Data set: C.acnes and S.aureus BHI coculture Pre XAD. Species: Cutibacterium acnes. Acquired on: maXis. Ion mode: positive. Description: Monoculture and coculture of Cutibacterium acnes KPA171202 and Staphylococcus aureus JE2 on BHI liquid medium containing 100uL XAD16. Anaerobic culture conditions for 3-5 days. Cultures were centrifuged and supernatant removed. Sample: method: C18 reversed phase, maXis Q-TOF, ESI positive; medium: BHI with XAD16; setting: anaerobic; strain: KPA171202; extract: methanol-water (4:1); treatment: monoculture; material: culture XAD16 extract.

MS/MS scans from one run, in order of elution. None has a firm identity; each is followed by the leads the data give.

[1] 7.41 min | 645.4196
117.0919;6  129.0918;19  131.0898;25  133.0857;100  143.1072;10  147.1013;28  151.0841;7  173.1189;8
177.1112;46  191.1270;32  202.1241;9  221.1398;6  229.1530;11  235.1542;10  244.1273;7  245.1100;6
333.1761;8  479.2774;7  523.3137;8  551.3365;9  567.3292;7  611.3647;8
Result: Ion formula probably C34H61O11+. Confidence 0.59.
Assigned peaks: 117.0919 C6H13O2+ | 129.0918 C7H13O2+ | 133.0857 C6H13O3+ | 143.1072 C8H15O2+ | 147.1013 C7H15O3+ | 177.1112 C8H17O4+ | 191.1270 C9H19O4+ | 235.1542 C11H23O5+

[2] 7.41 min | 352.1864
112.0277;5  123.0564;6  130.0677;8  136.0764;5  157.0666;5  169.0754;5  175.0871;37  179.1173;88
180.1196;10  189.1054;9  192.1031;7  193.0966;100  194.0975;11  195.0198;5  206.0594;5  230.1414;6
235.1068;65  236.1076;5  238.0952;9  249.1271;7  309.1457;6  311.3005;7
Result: Ion formula probably C17H26N3O5+. Confidence 0.79.
Assigned peaks: 136.0764 C8H10NO+ | 169.0754 C11H9N2+ | 175.0871 C10H11N2O+ | 179.1173 C10H15N2O+ | 193.0966 C10H13N2O2+ | 206.0594 C14H8NO+ | 235.1068 C12H15N2O3+ | 309.1457 C15H21N2O5+ (loss of C2H5N)

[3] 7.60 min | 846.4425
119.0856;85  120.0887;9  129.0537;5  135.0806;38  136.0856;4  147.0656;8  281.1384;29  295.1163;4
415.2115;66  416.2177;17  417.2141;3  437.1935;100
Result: By mass alone: 135.0806 C9H11O+, 119.0856 C9H11+. No formula scored well. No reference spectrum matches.

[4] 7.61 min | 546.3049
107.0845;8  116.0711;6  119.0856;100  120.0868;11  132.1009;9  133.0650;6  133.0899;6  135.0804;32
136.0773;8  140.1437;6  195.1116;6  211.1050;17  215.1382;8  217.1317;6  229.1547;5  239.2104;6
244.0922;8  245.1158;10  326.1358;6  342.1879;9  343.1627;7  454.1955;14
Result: Ion formula probably C30H44NO8+. This scan alone may not settle the call. Confidence 0.79.
Assigned peaks: 119.0856 C9H11+ | 133.0650 C9H9O+ | 135.0804 C9H11O+

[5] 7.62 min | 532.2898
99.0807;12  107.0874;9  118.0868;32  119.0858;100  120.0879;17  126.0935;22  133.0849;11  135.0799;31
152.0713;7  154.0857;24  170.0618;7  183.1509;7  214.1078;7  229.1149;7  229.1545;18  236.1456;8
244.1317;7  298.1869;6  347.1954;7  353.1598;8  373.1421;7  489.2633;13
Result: Ion formula probably C29H42NO8+. Confidence 0.57.
Assigned peaks: 99.0807 C6H11O+ | 118.0868 C5H12NO2+ | 119.0858 C9H11+ | 135.0799 C9H11O+ | 152.0713 C8H10NO2+ | 154.0857 C8H12NO2+ | 214.1078 C10H16NO4+ | 298.1869 C12H28NO7+ | 353.1598 C18H25O7+

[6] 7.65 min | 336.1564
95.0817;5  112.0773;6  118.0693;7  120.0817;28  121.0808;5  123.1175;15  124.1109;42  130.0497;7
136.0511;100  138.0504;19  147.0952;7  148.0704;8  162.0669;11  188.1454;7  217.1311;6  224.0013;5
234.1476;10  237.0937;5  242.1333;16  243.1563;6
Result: By mass alone: 130.0497 C5H8NO3+, 123.1175 C9H15+. No formula scored well. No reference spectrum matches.

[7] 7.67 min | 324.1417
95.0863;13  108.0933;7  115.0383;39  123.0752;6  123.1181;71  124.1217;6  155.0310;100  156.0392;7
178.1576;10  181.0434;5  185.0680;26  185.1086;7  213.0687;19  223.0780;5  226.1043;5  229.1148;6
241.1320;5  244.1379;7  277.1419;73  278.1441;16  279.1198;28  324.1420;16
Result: Ion C14H23NNaO6+, likely [M+Na]+ of C14H23NO6; structure open. Confidence 0.82.
Assigned peaks: 95.0863 C7H11+ | 115.0383 C5H7O3+ | 155.0310 C5H8NaO4+ | 185.0680 C8H11NO4+• | 226.1043 C9H17NNaO4+ (loss of C5H6O2) | 279.1198 C13H20NaO5+ (loss of CH3NO) | 324.1420 C14H23NNaO6+ precursor

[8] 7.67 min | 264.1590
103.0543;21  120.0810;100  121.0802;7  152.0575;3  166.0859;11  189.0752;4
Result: Tentatively 2-(4-methylpentanoylamino)-3-phenylpropanoic acid, CC(C)CCC(=O)NC(Cc1ccccc1)C(=O)O or a related isomer (C15H21NO3, [M+H]+). Confidence 0.53.
Assigned peaks: 103.0543 C8H7+ | 120.0810 C8H10N+ | 166.0859 C9H12NO2+ (loss of C6H10O)

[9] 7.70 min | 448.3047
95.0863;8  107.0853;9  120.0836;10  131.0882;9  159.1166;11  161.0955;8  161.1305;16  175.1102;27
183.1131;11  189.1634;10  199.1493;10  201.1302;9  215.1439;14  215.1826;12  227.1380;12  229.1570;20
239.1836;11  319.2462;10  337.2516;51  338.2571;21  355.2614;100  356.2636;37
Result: Composition C26H42NO5+; not identified further. This scan alone may not settle the call.

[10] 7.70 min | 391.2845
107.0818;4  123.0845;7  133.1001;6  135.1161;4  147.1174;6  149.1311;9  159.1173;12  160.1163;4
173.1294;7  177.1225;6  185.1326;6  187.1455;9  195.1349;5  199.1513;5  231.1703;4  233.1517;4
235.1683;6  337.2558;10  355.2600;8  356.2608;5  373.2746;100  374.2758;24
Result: Ion C24H39O4+, likely [M+H]+ of C24H38O4; structure open. This scan alone may not settle the call. Confidence 0.71.
Assigned peaks: 135.1161 C10H15+ | 147.1174 C11H15+ | 159.1173 C12H15+ | 185.1326 C14H17+ | 235.1683 C15H23O2+ | 373.2746 C24H37O3+ (loss of H2O)

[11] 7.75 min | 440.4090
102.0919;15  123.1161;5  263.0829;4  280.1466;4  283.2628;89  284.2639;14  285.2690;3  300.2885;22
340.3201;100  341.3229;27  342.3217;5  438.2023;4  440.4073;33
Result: Ion C27H54NO3+, likely [M+H]+ of C27H53NO3; structure open. This scan alone may not settle the call. Confidence 0.90.
Assigned peaks: 102.0919 C5H12NO+ | 123.1161 C9H15+ | 283.2628 C18H35O2+ | 300.2885 C18H38NO2+ | 340.3201 C21H42NO2+ | 440.4073 C27H54NO3+ precursor
Ranked candidates for C27H53NO3 [M+H]+: CCCCCCCCCCCCCCCC(=O)OCCN1C(C)(C)CC(O)CC1(C)C (in silico) (0.19) | other (0.81)

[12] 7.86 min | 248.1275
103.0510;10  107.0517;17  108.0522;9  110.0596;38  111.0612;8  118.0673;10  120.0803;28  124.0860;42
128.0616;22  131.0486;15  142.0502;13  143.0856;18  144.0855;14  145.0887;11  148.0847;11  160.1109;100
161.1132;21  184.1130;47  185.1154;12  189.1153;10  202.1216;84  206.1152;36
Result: Ion formula probably C14H18NO3+. This spectrum alone may not be enough to confirm it. Confidence 0.62.
Assigned peaks: 110.0596 C6H8NO+ | 120.0803 C8H10N+ | 128.0616 C10H8+• | 131.0486 C9H7O+ | 142.0502 C6H8NO3+ | 143.0856 C11H11+ | 145.0887 C10H11N+• | 184.1130 C13H14N+ (loss of CH2O2 + H2O) | 189.1153 C12H15NO+• | 202.1216 C13H16NO+ (loss of CH2O2)

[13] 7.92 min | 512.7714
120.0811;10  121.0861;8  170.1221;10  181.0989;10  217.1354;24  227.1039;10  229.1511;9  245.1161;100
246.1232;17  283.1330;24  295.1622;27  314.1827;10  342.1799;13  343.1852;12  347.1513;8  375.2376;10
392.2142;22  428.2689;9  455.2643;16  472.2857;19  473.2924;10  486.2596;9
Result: By mass alone: 121.0861 C5H13O3+, 120.0811 C8H10N+. No formula scored well. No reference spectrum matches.

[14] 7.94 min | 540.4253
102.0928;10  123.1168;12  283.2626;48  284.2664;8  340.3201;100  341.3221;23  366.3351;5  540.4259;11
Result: Ion C31H58NO6+, likely [M+H]+ of C31H57NO6; structure open. Confidence 0.81.
Assigned peaks: 123.1168 C9H15+ | 283.2626 C18H35O2+ | 340.3201 C21H42NO2+ | 366.3351 C23H44NO2+ | 540.4259 C31H58NO6+ precursor
Ranked candidates for C31H57NO6 [M+H]+: CCCCCCCCCCCCCCCC(=O)OCCN1C(C)(C)CC(OC(=O)CCC(=O)O)CC1(C)C (in silico) (0.23) | other (0.77)

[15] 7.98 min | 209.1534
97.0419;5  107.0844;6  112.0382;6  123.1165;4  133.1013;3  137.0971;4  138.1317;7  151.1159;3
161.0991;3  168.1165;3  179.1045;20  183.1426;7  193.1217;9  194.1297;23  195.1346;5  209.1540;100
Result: Ion C13H21O2+, likely [M+H]+ of C13H20O2; structure open.

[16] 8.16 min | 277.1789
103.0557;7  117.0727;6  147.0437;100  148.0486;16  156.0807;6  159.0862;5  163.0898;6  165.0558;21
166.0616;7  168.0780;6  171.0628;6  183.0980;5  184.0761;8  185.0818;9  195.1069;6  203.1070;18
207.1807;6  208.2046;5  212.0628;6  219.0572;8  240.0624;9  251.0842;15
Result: Ion C17H25O3+, likely [M+H]+ of C17H24O3; structure open. Confidence 0.81.
Assigned peaks: 147.0437 C9H7O2+ | 203.1070 C13H15O2+ (loss of C4H10O)
Ranked candidates for C17H24O3 [M+H]+: 2-ethylhexyl 3-(4-hydroxyphenyl)prop-2-enoate, CCCCC(CC)COC(=O)C=Cc1ccc(O)cc1 (0.10) | other (0.90)

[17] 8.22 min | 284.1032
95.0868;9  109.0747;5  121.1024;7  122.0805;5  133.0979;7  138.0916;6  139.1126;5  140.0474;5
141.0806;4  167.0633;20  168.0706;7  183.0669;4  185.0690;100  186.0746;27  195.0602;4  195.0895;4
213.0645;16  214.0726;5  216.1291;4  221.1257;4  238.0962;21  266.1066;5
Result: Ion formula probably C15H14N3O3+. This scan alone may not settle the call. Much of the strong signal is not assigned to this ion.

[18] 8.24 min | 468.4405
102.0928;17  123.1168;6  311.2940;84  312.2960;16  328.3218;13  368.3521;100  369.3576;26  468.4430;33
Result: Tentatively CCCCCCCCCCCCCCCCCC(=O)OCCN1C(C)(C)CC(O)CC1(C)C or a related isomer (C29H57NO3, [M+H]+). Confidence 0.62.
Assigned peaks: 123.1168 C9H15+ | 311.2940 C20H39O2+ | 328.3218 C20H42NO2+ | 368.3521 C23H46NO2+ | 468.4430 C29H58NO3+ precursor
Ranked candidates for C29H57NO3 [M+H]+: CCCCCCCCCCCCCCCCCC(=O)OCCN1C(C)(C)CC(O)CC1(C)C (0.62) | other (0.38)

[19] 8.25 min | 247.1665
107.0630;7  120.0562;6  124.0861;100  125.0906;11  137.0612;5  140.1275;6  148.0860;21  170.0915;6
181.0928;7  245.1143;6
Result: Ion formula probably C12H19N6+. This scan alone may not settle the call. Confidence 0.90.
Assigned peaks: 120.0562 C6H6N3+ | 124.0861 C6H10N3+ | 148.0860 C8H10N3+ (loss of C4H9N3)

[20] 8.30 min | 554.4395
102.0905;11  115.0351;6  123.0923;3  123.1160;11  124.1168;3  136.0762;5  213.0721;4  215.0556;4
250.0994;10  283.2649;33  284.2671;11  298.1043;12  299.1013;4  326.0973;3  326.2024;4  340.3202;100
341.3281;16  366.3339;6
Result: Composition C32H60NO6+; not identified further. This scan alone may not settle the call. Confidence 0.93.
Assigned peaks: 102.0905 C5H12NO+ | 123.1160 C9H15+ | 136.0762 C8H10NO+ | 340.3202 C21H42NO2+

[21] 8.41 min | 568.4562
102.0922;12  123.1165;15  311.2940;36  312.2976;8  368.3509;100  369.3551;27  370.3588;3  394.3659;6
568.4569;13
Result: Ion C33H62NO6+, likely [M+H]+ of C33H61NO6; structure open. Confidence 0.85.
Assigned peaks: 102.0922 C5H12NO+ | 123.1165 C9H15+ | 311.2940 C20H39O2+ | 368.3509 C23H46NO2+ | 568.4569 C33H62NO6+ precursor
Ranked candidates for C33H61NO6 [M+H]+: CCCCCCCCCCCCCCCCCC(=O)OCCN1C(C)(C)CC(OC(=O)CCC(=O)O)CC1(C)C (in silico) (0.21) | other (0.79)

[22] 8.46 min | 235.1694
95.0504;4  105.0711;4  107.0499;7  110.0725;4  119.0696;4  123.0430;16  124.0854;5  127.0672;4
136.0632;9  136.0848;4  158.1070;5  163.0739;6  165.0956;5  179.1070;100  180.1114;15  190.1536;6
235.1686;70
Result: Ion C15H23O2+, likely [M+H]+ of C15H22O2; structure open. This scan alone may not settle the call. Confidence 0.87.
Assigned peaks: 107.0499 C7H7O+ | 179.1070 C11H15O2+ (loss of C4H8) | 235.1686 C15H23O2+ precursor
Ranked candidates for C15H22O2 [M+H]+: CCc1ccc(C(=O)OC(CC)C(C)C)cc1 (0.10) | butyl 4-tert-butylbenzoate, CCCCOC(=O)c1ccc(C(C)(C)C)cc1 (0.04) | heptyl 2-methylbenzoate, CCCCCCCOC(=O)c1ccccc1C (0.04) | other (0.82)
